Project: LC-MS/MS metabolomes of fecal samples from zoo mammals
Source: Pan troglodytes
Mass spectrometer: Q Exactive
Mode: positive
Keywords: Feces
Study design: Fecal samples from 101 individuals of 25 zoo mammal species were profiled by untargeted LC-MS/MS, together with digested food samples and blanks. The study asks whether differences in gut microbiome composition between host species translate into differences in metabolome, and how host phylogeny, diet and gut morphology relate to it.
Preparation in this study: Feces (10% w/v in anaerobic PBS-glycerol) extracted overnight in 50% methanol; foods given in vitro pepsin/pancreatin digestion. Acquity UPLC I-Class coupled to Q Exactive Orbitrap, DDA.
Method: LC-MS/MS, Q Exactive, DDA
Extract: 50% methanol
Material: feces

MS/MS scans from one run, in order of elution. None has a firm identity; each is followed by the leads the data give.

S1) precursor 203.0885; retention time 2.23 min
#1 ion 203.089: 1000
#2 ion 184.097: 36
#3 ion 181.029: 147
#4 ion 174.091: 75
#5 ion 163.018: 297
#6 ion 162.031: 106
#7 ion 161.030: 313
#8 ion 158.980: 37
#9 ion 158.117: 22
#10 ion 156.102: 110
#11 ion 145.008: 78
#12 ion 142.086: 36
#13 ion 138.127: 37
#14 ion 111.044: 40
Best ion formula, uncertain: C7H16NaO5+. Another ion of the same compound would help confirm this.

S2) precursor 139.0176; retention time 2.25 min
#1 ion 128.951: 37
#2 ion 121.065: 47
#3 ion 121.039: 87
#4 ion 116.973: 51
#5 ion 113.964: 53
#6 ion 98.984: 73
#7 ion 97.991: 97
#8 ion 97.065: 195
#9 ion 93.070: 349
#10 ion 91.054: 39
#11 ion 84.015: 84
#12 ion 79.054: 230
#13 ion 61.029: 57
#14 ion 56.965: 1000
Likely calcium adduct ion: CaC4H7N2O+. A better scan would help confirm this. Confidence 0.90.

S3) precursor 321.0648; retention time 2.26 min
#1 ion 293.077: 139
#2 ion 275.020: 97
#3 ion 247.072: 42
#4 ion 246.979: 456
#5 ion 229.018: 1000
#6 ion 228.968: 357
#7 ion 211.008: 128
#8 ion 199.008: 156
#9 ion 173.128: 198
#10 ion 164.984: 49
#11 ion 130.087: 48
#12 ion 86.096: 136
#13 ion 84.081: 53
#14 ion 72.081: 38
Likely iron adduct ion: FeC15H18N2ONa+. A better scan would help confirm this. Confidence 0.71.

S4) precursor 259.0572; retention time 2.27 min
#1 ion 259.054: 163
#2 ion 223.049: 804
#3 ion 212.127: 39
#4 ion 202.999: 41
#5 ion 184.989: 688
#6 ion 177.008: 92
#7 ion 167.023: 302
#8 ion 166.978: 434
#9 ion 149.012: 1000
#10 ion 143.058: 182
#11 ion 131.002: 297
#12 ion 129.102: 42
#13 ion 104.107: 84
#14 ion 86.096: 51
No confident formula. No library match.

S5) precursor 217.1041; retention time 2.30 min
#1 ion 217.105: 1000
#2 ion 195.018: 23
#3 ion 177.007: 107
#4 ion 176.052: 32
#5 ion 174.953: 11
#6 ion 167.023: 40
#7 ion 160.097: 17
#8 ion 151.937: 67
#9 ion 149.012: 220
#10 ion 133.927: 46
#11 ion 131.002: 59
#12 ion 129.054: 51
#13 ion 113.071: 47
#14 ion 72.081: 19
Best ion formula, uncertain: C8H18NaO5+. Another ion of the same compound would help confirm this.

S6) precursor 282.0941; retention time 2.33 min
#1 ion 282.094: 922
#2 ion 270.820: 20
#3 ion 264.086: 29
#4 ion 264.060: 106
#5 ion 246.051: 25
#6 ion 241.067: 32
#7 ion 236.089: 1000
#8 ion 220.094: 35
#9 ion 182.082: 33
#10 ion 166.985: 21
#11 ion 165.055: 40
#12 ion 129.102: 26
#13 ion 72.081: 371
Ion C11H17NNaO6+, likely [M+Na]+ of C11H17NO6; structure open. Likely class: Carboxylic acids and derivatives. Another ion of the same compound would help confirm this. Confidence 0.85.
Assigned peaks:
- 72.081: C4H10N+
- 236.089: C10H15NNaO4+
- 282.094: precursor

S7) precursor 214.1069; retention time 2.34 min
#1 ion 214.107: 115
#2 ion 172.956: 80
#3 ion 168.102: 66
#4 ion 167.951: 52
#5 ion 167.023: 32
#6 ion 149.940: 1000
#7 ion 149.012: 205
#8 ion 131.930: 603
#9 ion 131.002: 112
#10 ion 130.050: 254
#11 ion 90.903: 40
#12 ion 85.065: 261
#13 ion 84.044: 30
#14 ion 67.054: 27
Ion formula C10H16NO4+; adduct and structure open. Possibly formed in the source. Much of the strong signal is not assigned to this ion.

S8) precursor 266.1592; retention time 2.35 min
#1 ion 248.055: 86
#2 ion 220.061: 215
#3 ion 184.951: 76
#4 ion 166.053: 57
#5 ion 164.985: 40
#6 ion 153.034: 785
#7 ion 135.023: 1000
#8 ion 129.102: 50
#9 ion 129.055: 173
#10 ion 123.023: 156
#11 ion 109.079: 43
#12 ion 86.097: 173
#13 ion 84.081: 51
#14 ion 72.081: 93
Mass differences fit C6H12O6 to 86.097. Small ions: 86.097 C5H12N+, 84.081 C5H10N+, 72.081 C4H10N+. Commonly read as 86.097 (leucine or isoleucine immonium), though other structures fit. No confident formula. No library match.

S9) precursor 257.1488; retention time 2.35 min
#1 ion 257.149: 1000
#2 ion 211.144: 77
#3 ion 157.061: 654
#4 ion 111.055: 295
Best ion formula, uncertain: C12H21N2O4+. Confidence 0.79.
Assigned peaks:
- 111.055: C5H7N2O+
- 157.061: C6H9N2O3+
- 211.144: C11H19N2O2+
- 257.149: precursor

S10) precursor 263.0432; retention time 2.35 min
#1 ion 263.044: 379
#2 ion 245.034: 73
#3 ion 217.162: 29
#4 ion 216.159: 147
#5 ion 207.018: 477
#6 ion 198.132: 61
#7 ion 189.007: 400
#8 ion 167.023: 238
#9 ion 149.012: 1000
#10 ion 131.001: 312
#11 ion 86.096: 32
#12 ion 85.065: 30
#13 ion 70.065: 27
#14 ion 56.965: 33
Likely metal adduct ion. Confidence 0.53.

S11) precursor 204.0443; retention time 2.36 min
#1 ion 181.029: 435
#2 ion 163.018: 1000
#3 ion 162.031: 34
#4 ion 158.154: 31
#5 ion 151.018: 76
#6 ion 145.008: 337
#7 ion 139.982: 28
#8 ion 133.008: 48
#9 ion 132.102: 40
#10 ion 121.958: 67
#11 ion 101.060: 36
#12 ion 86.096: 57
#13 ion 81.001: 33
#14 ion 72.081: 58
Small ions: 72.081 C4H10N+. No confident formula. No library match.

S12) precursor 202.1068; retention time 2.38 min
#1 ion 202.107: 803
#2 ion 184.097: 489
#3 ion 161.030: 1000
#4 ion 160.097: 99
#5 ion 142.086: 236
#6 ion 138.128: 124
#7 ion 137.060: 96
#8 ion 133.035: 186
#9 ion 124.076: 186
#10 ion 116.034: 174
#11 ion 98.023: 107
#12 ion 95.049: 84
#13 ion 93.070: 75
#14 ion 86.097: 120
Tentatively pantothenic acid, CC(C)(CO)C(O)C(=O)NCCC(=O)O (C9H17NO5, [M+H-H2O]+). Confidence 0.58.
Candidates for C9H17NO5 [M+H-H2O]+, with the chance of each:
- 0.58 pantothenic acid, CC(C)(CO)C(O)C(=O)NCCC(=O)O
- 0.42 other
Assigned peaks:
- 86.097: C5H12N+
- 93.070: C7H9+
- 95.049: C6H7O+
- 98.023: C4H4NO2+
- 116.034: C4H6NO3+
- 124.076: C7H10NO+
- 137.060: C8H9O2+
- 142.086: C7H12NO2+
- 160.097: C7H14NO3+
- 184.097: C9H14NO3+
- 202.107: precursor

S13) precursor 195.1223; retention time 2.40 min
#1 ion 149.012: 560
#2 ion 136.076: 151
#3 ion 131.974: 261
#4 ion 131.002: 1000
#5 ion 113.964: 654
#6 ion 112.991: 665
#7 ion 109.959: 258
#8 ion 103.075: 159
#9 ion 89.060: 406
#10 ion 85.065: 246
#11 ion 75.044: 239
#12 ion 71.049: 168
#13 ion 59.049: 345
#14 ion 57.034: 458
Best ion formula, uncertain: C8H19O5+. Much of the strong signal is not assigned to this ion.

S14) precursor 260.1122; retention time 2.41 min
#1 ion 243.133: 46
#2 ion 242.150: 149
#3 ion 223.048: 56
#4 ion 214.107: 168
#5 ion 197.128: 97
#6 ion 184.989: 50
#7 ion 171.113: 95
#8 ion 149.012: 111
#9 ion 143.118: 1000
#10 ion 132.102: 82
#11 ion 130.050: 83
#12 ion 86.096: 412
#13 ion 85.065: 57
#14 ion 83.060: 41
Ion formula C11H18NO6+; adduct and structure open. A better scan would help confirm this. Much of the strong signal is not assigned to this ion.

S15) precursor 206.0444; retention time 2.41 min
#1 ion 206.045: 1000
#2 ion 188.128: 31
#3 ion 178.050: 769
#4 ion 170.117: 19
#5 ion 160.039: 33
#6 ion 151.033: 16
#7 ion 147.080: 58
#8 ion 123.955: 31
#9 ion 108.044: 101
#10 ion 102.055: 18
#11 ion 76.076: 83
Ion C10H8NO4+, likely [M+H]+ of C10H7NO4; structure open. Likely class: Quinolines and derivatives. Confidence 0.80.
Candidates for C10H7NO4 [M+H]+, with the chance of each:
- 0.30 xanthurenic acid, O=C(O)c1cc(O)c2cccc(O)c2n1
- 0.05 6-hydroxykynurenic acid, O=C(O)c1cc(=O)c2cc(O)ccc2[nH]1
- 0.03 (8-hydroxy-4-oxo-1H-quinolin-2-yl) formate, O=COc1cc(=O)c2cccc(O)c2[nH]1
- 0.62 other
Assigned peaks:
- 108.044: C6H6NO+
- 160.039: C9H6NO2+
- 178.050: C9H8NO3+
- 206.045: precursor

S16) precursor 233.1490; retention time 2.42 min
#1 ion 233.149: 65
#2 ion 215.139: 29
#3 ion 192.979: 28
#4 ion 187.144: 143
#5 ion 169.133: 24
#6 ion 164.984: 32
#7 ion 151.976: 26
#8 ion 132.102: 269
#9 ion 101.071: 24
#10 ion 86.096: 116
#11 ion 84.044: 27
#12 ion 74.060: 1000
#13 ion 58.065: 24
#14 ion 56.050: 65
Ion C10H21N2O4+, likely [M+H]+ of C10H20N2O4; structure open. Likely class: Carboxylic acids and derivatives. Confidence 0.99.
Candidates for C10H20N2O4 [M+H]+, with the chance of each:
- 0.30 Threonylleucine, CC(C)CC(NC(=O)C(N)C(C)O)C(=O)O
- 0.10 Thr-Ile, CCC(C)C(NC(=O)C(N)C(C)O)C(=O)O
- 0.60 other
Assigned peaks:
- 56.050: C3H6N+
- 74.060: C3H8NO+
- 86.096: C5H12N+
- 132.102: C6H14NO2+
- 187.144: C9H19N2O2+
- 233.149: precursor

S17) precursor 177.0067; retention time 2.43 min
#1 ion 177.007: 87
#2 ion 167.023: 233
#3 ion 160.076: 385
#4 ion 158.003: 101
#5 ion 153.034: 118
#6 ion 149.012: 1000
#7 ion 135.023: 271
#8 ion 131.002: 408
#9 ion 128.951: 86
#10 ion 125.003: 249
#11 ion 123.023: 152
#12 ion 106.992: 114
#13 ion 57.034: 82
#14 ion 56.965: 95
Likely calcium adduct ion: CaC5H8NO2Na+. Confidence 0.93.

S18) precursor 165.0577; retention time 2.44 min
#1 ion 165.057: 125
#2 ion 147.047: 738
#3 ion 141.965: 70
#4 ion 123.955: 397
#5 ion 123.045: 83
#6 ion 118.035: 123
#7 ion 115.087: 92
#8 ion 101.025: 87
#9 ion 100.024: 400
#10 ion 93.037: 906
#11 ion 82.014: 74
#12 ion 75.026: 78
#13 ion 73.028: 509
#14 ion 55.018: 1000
Mass differences fit H2O to 147.047. Candidate ion formulas, none certain: C6H13O3S+ (score 0.63, explains 50%). The first would be C6H12O3S as [M+H]+. Assuming C6H13O3S+: main product ions: 147.047 C6H11O2S+, 93.037 C3H9OS+, 75.026 C3H7S+, 73.028 C3H5O2+, 55.018 C3H3O+. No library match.

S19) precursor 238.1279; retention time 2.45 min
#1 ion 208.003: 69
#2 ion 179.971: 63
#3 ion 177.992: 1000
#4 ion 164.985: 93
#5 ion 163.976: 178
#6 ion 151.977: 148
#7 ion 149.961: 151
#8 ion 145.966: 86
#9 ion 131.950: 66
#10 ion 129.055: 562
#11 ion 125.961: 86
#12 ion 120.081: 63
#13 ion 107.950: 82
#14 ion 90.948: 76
Best ion formula, uncertain: C9H20NO6+. Another ion of the same compound would help confirm this. Much of the strong signal is not assigned to this ion.

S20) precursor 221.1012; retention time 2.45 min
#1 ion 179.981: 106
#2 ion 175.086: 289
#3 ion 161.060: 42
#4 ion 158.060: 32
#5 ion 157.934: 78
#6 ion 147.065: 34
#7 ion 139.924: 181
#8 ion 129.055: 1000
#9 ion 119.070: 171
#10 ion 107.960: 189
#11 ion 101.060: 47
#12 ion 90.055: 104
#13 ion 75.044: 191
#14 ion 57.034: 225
Ion C9H17O6+, likely [M+H]+ of C9H16O6; structure open. Confidence 0.86.
Assigned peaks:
- 57.034: C3H5O+
- 75.044: C3H7O2+
- 101.060: C5H9O2+
- 119.070: C5H11O3+
- 129.055: C6H9O3+

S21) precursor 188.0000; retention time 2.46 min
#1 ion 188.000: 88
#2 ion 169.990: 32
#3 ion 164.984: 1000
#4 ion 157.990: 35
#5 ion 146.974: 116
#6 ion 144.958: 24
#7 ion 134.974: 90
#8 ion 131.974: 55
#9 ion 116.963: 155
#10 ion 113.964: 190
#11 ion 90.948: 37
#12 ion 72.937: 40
Likely inorganic or metal-containing ion. Confidence 0.80.

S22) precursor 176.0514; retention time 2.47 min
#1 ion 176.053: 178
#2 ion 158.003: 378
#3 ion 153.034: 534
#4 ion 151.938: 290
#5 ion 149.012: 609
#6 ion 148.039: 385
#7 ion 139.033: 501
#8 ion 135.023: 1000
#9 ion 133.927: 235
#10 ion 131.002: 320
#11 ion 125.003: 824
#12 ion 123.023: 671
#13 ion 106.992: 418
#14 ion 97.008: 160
No confident formula. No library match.

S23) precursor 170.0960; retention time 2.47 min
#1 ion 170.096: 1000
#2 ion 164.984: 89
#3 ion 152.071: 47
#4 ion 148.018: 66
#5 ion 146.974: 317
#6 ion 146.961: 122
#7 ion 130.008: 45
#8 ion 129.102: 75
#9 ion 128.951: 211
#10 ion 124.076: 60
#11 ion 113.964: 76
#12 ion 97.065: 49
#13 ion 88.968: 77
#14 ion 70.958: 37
Best ion formula, uncertain: C12H12N+.

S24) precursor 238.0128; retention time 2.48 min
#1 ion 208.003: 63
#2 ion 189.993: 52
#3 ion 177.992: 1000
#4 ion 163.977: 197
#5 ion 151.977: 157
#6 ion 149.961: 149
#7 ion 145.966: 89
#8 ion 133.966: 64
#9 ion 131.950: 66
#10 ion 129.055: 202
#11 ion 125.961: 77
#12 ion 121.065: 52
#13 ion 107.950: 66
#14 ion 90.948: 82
Likely inorganic or metal-containing ion. Confidence 0.80.

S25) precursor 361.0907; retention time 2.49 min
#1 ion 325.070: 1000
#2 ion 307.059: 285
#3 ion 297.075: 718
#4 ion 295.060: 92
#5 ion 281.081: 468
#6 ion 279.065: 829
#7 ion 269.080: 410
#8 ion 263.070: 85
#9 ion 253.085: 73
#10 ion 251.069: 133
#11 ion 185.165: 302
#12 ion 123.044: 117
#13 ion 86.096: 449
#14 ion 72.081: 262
Mass differences fit 2 H2O to 325.070, 3 H2O to 307.059, CH2O2 + H2O to 297.075. Small ions: 123.044 C7H7O2+, 86.096 C5H12N+, 72.081 C4H10N+. Commonly read as 86.096 (leucine or isoleucine immonium), though other structures fit. No confident formula. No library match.

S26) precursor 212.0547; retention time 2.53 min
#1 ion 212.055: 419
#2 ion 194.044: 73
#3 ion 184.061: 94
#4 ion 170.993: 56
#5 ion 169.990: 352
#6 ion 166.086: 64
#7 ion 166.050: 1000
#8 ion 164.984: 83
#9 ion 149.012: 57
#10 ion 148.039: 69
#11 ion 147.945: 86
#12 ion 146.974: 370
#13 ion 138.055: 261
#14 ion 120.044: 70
Best ion formula, uncertain: C9H10NO5+. Confidence 0.80.
Candidates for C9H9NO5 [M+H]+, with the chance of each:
- 0.16 Betalamic acid, O=CC=C1C=C(C(=O)O)NC(C(=O)O)C1
- 0.12 O=CC(C(=O)O)=C1C=CNC(C(=O)O)C1
- 0.12 O=C(O)C(=O)C=CC1=CNC(C(=O)O)C1
- 0.60 other
Assigned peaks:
- 120.044: C7H6NO+
- 138.055: C7H8NO2+
- 148.039: C8H6NO2+
- 166.050: C8H8NO3+
- 184.061: C8H10NO4+
- 194.044: C9H8NO4+
- 212.055: precursor

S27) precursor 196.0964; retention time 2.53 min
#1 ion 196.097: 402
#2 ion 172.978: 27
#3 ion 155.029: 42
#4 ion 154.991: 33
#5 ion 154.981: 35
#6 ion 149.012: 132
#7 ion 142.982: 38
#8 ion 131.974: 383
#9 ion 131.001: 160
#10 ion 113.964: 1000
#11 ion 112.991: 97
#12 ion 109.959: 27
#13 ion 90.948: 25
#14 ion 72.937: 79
Ion formula C10H14NO3+; adduct and structure open. A better scan would help confirm this. Much of the strong signal is not assigned to this ion.

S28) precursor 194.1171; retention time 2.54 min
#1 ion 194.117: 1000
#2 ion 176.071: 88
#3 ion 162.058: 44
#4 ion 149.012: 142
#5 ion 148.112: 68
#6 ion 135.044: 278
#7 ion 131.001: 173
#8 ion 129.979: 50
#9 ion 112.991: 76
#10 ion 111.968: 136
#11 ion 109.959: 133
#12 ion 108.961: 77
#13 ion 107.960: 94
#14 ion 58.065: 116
Ion C11H16NO2+, likely [M+H]+ of C11H15NO2; structure open.

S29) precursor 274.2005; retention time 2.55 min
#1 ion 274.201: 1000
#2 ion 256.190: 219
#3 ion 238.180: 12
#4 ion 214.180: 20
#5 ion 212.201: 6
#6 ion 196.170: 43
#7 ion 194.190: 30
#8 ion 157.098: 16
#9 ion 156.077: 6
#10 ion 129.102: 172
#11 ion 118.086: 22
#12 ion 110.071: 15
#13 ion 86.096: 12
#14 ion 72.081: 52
Best ion formula, uncertain: C14H28NO4+. Confidence 0.51.
Assigned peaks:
- 72.081: C4H10N+
- 86.096: C5H12N+
- 118.086: C5H12NO2+
- 194.190: C13H24N+
- 196.170: C12H22NO+
- 214.180: C12H24NO2+
- 238.180: C14H24NO2+
- 256.190: C14H26NO3+
- 274.201: precursor
